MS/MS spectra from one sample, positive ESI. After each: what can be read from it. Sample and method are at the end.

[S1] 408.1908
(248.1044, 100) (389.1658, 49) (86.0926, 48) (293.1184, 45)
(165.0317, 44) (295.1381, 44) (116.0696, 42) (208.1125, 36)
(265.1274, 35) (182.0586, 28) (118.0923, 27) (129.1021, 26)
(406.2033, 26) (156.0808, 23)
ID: By mass alone: 156.0808 C11H10N+, 116.0696 C5H10NO2+. Formula: undetermined. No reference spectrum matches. It comes off at 173 s.

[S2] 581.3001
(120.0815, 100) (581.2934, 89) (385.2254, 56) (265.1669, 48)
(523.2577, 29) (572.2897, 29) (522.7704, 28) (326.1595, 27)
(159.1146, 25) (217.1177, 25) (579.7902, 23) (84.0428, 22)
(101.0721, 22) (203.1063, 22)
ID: By mass alone: 120.0815 C8H10N+, 101.0721 C4H9N2O+. Formula: undetermined. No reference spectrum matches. It comes off at 182 s.

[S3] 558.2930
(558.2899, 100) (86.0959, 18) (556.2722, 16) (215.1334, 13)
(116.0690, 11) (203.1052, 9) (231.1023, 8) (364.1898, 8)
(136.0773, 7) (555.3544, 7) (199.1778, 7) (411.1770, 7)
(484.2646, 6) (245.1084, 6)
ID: By mass alone: 86.0959 C5H12N+. Formula: undetermined. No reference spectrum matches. It comes off at 168 s.

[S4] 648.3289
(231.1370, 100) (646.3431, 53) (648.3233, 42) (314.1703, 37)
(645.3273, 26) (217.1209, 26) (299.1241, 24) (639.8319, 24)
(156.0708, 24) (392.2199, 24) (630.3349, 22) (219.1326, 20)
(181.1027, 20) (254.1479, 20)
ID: Formula: undetermined. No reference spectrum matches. It comes off at 155 s.

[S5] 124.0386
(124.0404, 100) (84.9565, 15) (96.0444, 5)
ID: Tentative composition C6H6NO2+. A better scan would help confirm this. It comes off at 41 s.

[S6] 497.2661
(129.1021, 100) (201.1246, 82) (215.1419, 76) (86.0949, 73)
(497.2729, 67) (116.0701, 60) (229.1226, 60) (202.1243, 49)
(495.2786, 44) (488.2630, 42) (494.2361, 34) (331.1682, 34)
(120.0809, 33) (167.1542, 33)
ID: By mass alone: 167.1542 C10H19N2+, 120.0809 C8H10N+, 116.0701 C5H10NO2+. Formula: undetermined. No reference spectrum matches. It comes off at 199 s.

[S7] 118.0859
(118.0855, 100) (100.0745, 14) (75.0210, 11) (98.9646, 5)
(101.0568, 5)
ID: The ion is C5H12NO2+. A better scan would help confirm this. It comes off at 30 s.

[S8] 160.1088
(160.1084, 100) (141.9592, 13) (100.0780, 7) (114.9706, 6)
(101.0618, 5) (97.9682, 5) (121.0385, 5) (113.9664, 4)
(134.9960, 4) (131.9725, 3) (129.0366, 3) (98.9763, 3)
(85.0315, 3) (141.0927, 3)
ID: Tentative composition C6H14N3O2+. This spectrum alone may not be enough to confirm it. It comes off at 37 s.

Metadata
Source: Mus musculus
Instrument: maXis
Preparation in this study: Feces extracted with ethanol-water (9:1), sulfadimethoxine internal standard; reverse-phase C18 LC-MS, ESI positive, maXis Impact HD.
Genotype: Iga knockout
Strain: C57Bl/6
Material: feces
Health: obese no IgA
Method: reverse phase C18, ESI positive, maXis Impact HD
Antibiotics: none
Extract: ethanol-water (9:1)
Treatment: high-fat diet
Time: 11 months
Title: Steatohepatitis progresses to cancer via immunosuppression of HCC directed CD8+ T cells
